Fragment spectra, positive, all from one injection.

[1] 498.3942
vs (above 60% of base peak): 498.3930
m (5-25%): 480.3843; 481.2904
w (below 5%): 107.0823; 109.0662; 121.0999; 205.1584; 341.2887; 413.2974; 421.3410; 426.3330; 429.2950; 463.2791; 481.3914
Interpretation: Ion formula probably C32H52NO3+. RT = 5.6 min

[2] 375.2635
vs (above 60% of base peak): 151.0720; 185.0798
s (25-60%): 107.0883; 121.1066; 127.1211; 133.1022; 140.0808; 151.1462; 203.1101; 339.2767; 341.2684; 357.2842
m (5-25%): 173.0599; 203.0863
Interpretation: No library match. No formula scored well. RT = 6.3 min

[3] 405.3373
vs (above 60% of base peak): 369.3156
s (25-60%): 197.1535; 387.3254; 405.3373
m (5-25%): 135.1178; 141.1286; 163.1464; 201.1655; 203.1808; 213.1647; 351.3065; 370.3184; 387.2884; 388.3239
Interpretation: Ion formula probably C26H45O3+. RT = 6.8 min.
Assigned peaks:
m/z 197.1535 C12H21O2+
m/z 213.1647 C16H21+
m/z 351.3065 C26H39+ (3 H2O lost)
m/z 369.3156 C26H41O+ (2 H2O lost)
m/z 387.3254 C26H43O2+ (H2O lost)
m/z 405.3373 C26H45O3+ (precursor)

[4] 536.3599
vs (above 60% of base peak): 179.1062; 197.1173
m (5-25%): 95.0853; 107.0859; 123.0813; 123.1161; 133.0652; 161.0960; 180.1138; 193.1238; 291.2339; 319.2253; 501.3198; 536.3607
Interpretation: Ion formula probably C30H50NO7+. Another ion of the same compound would help confirm this. RT = 6.9 min.
Assigned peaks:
m/z 95.0853 C7H11+
m/z 107.0859 C8H11+
m/z 123.0813 C8H11O+
m/z 133.0652 C9H9O+
m/z 161.0960 C11H13O+
m/z 179.1062 C11H15O2+
m/z 197.1173 C11H17O3+
m/z 319.2253 C20H31O3+
m/z 501.3198 C30H45O6+ (H2O + NH3 lost)
m/z 536.3607 C30H50NO7+ (precursor)

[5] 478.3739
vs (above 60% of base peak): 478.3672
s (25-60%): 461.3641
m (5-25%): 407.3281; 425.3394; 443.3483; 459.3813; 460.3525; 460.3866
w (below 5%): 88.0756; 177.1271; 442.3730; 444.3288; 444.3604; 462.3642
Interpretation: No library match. No formula scored well. Fragments with one fitting formula: 88.0756 C4H10NO+. RT = 5.7 min

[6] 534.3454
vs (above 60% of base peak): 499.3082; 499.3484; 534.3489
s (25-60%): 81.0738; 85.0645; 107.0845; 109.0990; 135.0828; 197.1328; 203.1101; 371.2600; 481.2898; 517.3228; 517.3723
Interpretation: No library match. No formula scored well. Neutral losses: H2O + NH3 to 499.3082. RT = 7.1 min

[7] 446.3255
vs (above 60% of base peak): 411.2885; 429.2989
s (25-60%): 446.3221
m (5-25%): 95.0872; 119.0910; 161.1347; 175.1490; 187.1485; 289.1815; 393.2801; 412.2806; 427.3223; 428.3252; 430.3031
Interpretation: Ion formula probably C27H44NO4+. RT = 7.1 min.
Assigned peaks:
m/z 187.1485 C14H19+
m/z 393.2801 C27H37O2+ (2 H2O + NH3 lost)
m/z 411.2885 C27H39O3+ (H2O + NH3 lost)
m/z 429.2989 C27H41O4+ (NH3 lost)
m/z 446.3221 C27H44NO4+ (precursor)

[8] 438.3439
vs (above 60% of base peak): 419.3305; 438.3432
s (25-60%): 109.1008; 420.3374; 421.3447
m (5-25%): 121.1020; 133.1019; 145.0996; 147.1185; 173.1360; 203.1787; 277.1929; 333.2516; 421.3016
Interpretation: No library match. No formula scored well. Fragments with one fitting formula: 109.1008 C8H13+. RT = 6.2 min

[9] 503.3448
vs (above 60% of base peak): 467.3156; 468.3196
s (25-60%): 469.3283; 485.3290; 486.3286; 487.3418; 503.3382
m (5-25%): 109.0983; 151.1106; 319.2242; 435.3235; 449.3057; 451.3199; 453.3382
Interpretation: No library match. No formula scored well. RT = 6.6 min

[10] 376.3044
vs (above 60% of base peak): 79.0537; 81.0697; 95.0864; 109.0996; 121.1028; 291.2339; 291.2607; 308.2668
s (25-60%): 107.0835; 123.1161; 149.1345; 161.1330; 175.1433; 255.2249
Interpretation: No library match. No formula scored well. Fragments with one fitting formula: 95.0864 C7H11+, 81.0697 C6H9+, 79.0537 C6H7+. RT = 5.7 min

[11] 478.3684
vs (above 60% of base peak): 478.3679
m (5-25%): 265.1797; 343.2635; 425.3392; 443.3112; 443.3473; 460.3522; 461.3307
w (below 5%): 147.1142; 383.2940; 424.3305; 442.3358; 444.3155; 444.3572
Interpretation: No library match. No formula scored well. RT = 6.4 min

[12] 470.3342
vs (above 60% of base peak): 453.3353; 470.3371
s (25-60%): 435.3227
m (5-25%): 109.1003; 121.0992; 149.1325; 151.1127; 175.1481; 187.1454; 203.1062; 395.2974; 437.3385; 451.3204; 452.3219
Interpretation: Ion formula probably C30H45O4+. What was isolated is the M+1 isotope of that ion. RT = 7.3 min

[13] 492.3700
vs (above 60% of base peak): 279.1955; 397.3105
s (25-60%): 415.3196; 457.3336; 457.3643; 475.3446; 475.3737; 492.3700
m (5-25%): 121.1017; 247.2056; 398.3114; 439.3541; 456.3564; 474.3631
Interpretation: C29H50NO5+; most likely C29H46O5 as [M+NH4]+. No structure assigned. RT = 7.2 min.
Assigned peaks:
m/z 247.2056 C17H27O+
m/z 279.1955 C17H27O3+
m/z 397.3105 C27H41O2+ (C2H9NO3 lost)
m/z 415.3196 C27H43O3+ (C2H7NO2 lost)
m/z 457.3336 C29H45O4+ (H2O + NH3 lost)
m/z 492.3700 C29H50NO5+ (precursor)

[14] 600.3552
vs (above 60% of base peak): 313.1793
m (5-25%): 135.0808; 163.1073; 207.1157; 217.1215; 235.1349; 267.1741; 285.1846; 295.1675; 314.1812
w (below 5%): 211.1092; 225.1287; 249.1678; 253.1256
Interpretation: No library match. No formula scored well. Fragments with one fitting formula: 163.1073 C6H15N2O3+, 135.0808 C9H11O+. RT = 6.5 min

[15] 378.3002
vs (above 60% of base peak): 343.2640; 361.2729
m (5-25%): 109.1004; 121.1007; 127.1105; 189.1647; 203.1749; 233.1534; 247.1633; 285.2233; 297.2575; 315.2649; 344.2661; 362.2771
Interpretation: C23H40NO3+; most likely C23H36O3 as [M+NH4]+. No structure assigned. RT = 5.9 min.
Assigned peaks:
m/z 109.1004 C8H13+
m/z 189.1647 C14H21+
m/z 233.1534 C15H21O2+
m/z 297.2575 C22H33+ (CH7NO3 lost)
m/z 343.2640 C23H35O2+ (H2O + NH3 lost)
m/z 361.2729 C23H37O3+ (NH3 lost)

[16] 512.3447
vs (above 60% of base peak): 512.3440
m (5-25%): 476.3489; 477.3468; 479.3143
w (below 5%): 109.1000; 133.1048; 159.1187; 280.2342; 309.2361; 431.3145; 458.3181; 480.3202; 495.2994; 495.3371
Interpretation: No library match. No formula scored well. RT = 6.4 min

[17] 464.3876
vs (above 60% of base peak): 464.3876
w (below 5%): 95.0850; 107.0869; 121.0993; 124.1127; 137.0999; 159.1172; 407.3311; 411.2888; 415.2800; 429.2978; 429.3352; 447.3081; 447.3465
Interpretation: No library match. No formula scored well. Fragments with one fitting formula: 159.1172 C12H15+, 124.1127 C8H14N+, 95.0850 C7H11+. RT = 7.3 min

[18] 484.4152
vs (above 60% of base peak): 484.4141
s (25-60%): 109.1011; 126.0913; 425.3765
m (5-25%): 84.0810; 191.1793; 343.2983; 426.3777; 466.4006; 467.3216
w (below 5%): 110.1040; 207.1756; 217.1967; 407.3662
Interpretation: C32H54NO2+; most likely C32H53NO2 as [M+H]+. No structure assigned. RT = 6.0 min.
Assigned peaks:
m/z 84.0810 C5H10N+
m/z 109.1011 C8H13+
m/z 126.0913 C7H12NO+
m/z 191.1793 C14H23+
m/z 343.2983 C24H39O+
m/z 407.3662 C30H47+ (C2H7NO2 lost)
m/z 425.3765 C30H49O+ (C2H5NO lost)
m/z 484.4141 C32H54NO2+ (precursor)

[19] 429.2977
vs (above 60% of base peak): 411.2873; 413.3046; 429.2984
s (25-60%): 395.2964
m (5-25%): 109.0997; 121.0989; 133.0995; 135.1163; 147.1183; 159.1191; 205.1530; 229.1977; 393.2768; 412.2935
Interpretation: Ion formula probably C25H42NaO4+. RT = 6.7 min

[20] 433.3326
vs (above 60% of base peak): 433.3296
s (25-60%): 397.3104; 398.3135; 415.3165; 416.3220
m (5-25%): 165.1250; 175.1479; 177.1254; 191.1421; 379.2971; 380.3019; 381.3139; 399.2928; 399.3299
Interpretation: The ion is C27H45O4+. RT = 6.5 min

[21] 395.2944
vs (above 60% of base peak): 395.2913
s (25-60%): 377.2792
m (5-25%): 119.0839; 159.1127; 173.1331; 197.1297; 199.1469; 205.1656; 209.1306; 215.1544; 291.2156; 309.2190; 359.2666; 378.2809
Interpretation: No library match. No formula scored well. Fragments with one fitting formula: 173.1331 C13H17+. RT = 5.9 min

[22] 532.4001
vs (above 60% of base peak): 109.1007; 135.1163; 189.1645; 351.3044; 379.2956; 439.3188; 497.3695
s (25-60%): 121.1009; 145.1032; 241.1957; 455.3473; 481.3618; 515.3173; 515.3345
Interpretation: Ion formula probably C32H54NO5+. RT = 7.3 min.
Assigned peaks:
m/z 109.1007 C8H13+
m/z 189.1645 C14H21+
m/z 241.1957 C18H25+
m/z 351.3044 C26H39+
m/z 439.3188 C29H43O3+ (C3H11NO2 lost)

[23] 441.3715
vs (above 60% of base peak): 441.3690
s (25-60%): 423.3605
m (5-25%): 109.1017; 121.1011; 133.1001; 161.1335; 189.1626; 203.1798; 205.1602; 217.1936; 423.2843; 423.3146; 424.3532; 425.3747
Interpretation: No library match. No formula scored well. Neutral losses: H2O to 423.3605. Fragments with one fitting formula: 109.1017 C8H13+. RT = 6.3 min

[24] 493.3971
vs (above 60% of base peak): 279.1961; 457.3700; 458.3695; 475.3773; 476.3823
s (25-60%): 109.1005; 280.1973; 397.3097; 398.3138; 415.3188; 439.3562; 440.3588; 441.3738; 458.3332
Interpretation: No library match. No formula scored well. Fragments with one fitting formula: 109.1005 C8H13+. RT = 7.1 min

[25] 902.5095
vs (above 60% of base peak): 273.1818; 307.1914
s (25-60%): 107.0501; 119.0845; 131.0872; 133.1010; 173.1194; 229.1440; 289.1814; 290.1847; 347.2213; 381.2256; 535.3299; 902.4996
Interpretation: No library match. No formula scored well. RT = 5.5 min

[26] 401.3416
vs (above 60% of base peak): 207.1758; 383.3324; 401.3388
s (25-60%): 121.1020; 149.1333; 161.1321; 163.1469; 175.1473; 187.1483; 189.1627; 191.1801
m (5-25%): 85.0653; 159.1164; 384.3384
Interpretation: C27H45O2+; most likely C27H44O2 as [M+H]+. No structure assigned. RT = 7.7 min.
Possible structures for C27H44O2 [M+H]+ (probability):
CC1(C)C(O)CCC2(C)C1CCC1(C)C2CCC2C1(C)CCC1(C)CCC3OC321: 10%
CC12CCC(=O)C1C1CCC3C4(C)CCC(O)C(C)(C)C4CCC3(C)C1(C)CC2: 9%
other: 81%
Assigned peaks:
m/z 85.0653 C5H9O+
m/z 159.1164 C12H15+
m/z 187.1483 C14H19+
m/z 189.1627 C14H21+
m/z 191.1801 C14H23+
m/z 383.3324 C27H43O+ (H2O lost)
m/z 401.3388 C27H45O2+ (precursor)

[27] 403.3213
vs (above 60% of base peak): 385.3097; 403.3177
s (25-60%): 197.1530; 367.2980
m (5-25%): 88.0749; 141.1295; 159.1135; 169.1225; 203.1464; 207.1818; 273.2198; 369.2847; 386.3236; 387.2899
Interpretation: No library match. No formula scored well. Neutral losses: H2O to 385.3097. Fragments with one fitting formula: 169.1225 C10H17O2+, 88.0749 C4H10NO+. RT = 7.6 min

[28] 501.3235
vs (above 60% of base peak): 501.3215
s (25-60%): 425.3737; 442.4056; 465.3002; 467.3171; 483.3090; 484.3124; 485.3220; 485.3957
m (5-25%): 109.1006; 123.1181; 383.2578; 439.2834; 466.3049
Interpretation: Ion formula probably C30H45O6+. This scan alone may not settle the call. RT = 6.1 min

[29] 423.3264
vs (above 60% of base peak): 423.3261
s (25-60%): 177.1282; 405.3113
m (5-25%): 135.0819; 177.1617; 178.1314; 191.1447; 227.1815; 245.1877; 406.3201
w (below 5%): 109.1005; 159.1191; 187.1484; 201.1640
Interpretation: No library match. No formula scored well. Fragments with one fitting formula: 109.1005 C8H13+. RT = 7.6 min

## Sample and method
Source given for the study: eudicotyledons
Mass spectrometer: Maxis II q-TOF
Preparation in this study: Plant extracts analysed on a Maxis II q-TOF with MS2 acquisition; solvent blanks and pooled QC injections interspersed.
Title: Various plant parts
